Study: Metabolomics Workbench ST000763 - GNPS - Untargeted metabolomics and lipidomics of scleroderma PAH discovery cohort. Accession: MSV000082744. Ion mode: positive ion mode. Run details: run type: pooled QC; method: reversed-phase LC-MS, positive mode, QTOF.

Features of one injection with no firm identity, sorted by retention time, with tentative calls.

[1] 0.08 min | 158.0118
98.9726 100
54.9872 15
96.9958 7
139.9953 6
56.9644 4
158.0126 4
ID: Likely inorganic or metal-containing ion.

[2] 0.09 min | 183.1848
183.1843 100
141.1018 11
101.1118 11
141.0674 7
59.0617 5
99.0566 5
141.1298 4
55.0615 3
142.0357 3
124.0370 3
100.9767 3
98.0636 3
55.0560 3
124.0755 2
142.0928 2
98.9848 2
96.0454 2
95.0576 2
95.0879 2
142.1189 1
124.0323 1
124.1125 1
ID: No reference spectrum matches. No formula scored well. Losses from the precursor: C3H9N to 124.1125. Low-mass fragments fit 124.1125 C8H14N+.

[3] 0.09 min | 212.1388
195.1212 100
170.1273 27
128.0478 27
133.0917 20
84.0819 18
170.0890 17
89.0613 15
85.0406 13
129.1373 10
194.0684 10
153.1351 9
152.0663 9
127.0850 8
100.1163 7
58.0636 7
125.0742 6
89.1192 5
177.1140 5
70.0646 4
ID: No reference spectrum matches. No formula scored well. Losses from the precursor: C2H2O to 170.1273. Low-mass fragments fit 85.0406 C3H5N2O+.

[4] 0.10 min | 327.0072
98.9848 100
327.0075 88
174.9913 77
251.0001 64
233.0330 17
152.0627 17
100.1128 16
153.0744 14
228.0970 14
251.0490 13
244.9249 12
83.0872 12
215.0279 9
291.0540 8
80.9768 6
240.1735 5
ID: Ion formula C9H19Cl3O4P+; adduct and structure open. A better scan would help confirm this.

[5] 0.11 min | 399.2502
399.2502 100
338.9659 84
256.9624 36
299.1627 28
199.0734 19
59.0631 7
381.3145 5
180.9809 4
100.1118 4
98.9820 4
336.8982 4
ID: Ion formula probably C18H40O7P+.

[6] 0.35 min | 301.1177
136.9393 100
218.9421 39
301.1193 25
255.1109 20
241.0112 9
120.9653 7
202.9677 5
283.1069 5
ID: Ion formula C16H17N2O4+; adduct and structure open. A better scan would help confirm this. Some main peaks are unassigned, so the spectrum may be mixed.

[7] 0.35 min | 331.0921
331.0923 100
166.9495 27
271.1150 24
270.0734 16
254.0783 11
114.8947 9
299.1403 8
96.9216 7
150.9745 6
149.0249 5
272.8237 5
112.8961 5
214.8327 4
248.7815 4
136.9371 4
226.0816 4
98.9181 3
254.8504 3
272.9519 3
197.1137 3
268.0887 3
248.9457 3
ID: Ion formula probably C19H16NaO4+. This ion alone may not settle the call.

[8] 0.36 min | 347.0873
347.0876 100 C16H15N2O7+ precursor
251.0572 76 C15H9NO3+•
222.0544 60 C14H8NO2+
264.9228 23
166.9516 21
287.0848 20
297.0505 19 C15H9N2O5+
112.8958 15
114.8930 15
100.9173 11
194.0589 9 C13H8NO+
265.0321 7
166.0691 7
249.0482 6
195.0651 5 C10H11O4+
264.9728 4
223.0633 4
98.9174 3
168.0544 3
ID: Ion formula probably C16H15N2O7+. Class: Benzene and substituted derivatives.
Ranked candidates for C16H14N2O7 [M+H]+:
  COC(=O)c1c(C)nc(CO)c(C(=O)O)c1-c1ccccc1[N+](=O)[O-], p=21%
  COC(=O)c1c(C)nc(CO)c(C(=O)O)c1-c1cccc([N+](=O)[O-])c1 (in silico), p=3%
  other, p=76%

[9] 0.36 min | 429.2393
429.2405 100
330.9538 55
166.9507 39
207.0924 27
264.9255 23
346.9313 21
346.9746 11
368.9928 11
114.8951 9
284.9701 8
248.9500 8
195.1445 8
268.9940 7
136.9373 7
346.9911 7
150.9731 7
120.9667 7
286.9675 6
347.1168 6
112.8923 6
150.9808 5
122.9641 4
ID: Ion formula probably C25H29N6O+. A better scan would help confirm this.

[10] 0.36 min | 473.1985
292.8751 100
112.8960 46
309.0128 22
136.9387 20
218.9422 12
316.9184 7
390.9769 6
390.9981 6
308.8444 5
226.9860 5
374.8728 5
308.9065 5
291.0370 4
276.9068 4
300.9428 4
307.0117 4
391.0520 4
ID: Ion formula probably C20H34NaO11+. This ion alone may not settle the call.

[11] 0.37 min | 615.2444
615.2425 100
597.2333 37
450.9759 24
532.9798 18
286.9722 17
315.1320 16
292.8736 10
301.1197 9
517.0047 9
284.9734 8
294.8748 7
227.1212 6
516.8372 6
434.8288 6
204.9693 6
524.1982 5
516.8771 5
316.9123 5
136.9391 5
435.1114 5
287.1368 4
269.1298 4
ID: Ion C33H35N4O8+, likely [M+H]+ of C33H34N4O8; structure open.

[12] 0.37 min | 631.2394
631.2415 100 C33H35N4O9+ precursor
299.1387 48 C17H19N2O3+
513.2110 30
466.9478 15
613.2305 12 C33H33N4O8+
315.0951 9
571.2144 9 C31H31N4O7+
284.9725 9
532.8148 8
453.1821 8 C28H25N2O4+
450.9788 7
302.9430 7
292.8746 6
294.8725 6
512.1989 6 C26H30N3O8+
495.1985 6 C28H31O8+
112.8964 6
426.1653 4 C22H24N3O6+
138.9369 4
548.9670 4
467.0403 4
301.1224 4
ID: Ion formula probably C33H35N4O9+.

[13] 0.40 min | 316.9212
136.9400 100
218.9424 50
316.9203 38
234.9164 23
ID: Probably not a sample metabolite as such: salt cluster ion, C4H9O8PNaK2+.

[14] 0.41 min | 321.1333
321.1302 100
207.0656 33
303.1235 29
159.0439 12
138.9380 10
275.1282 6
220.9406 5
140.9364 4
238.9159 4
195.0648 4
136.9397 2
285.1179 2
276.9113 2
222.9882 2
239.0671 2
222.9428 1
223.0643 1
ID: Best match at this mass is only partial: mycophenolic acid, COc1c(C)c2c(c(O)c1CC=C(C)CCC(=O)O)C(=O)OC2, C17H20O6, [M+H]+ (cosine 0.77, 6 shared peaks). Formula candidates: C17H21O6+ 0.95. If right, neutral C17H20O6, [M+H]+. Under C17H21O6+: fragments: 303.1235 C17H19O5+, 275.1282 C16H19O4+, 207.0656 C11H11O4+, 195.0648 C10H11O4+, 159.0439 C10H7O2+. Losses from the precursor: H2O to 303.1235, CH2O2 to 275.1282.

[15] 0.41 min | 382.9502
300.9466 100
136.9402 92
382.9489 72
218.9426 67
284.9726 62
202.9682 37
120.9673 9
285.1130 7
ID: Likely inorganic or metal-containing ion.

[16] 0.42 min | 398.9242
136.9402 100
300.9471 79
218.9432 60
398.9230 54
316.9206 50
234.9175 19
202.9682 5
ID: Likely inorganic or metal-containing ion.

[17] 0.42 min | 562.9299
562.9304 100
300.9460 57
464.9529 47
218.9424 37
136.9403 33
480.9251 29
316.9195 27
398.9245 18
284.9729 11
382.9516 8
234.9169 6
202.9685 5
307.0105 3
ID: Likely inorganic or metal-containing ion.

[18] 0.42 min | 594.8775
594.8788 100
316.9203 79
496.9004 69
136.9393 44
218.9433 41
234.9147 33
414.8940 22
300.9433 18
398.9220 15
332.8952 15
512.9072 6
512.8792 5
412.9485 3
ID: Likely inorganic or metal-containing ion.

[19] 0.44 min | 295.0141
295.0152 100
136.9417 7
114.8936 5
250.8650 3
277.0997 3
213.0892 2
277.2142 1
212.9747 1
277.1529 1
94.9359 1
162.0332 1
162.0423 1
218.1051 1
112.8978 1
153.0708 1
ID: Likely inorganic or metal-containing ion. A better scan would help confirm this.

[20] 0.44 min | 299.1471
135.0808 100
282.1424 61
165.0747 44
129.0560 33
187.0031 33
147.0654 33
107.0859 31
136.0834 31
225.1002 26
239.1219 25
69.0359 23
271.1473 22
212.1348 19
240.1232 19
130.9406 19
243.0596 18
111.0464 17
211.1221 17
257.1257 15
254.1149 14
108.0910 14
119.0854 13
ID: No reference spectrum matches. No formula scored well. Low-mass fragments fit 135.0808 C9H11O+, 119.0854 C9H11+, 107.0859 C8H11+.

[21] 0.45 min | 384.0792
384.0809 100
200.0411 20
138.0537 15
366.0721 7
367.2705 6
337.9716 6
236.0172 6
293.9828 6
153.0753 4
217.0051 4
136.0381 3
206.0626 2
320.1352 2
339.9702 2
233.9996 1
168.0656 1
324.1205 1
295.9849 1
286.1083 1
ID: Ion formula probably C16H16F2N3O4S+. A better scan would help confirm this.

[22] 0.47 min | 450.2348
433.2067 100 C20H33O10+
450.2357 46 C20H36NO10+ precursor
155.0701 18 C8H11O3+
389.1786 6 C18H29O9+
217.1069 5 C10H17O5+
173.0805 4 C8H13O4+
ID: Likely 1,4,7,14,17,20-hexaoxacyclohexacosane-8,13,21,26-tetrone, O=C1CCCCC(=O)OCCOCCOC(=O)CCCCC(=O)OCCOCCO1 (C20H32O10, [M+NH4]+). Class: Carboxylic acids and derivatives.
Ranked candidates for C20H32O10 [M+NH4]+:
  1,4,7,14,17,20-hexaoxacyclohexacosane-8,13,21,26-tetrone, O=C1CCCCC(=O)OCCOCCOC(=O)CCCCC(=O)OCCOCCO1, p=74%
  other, p=26%
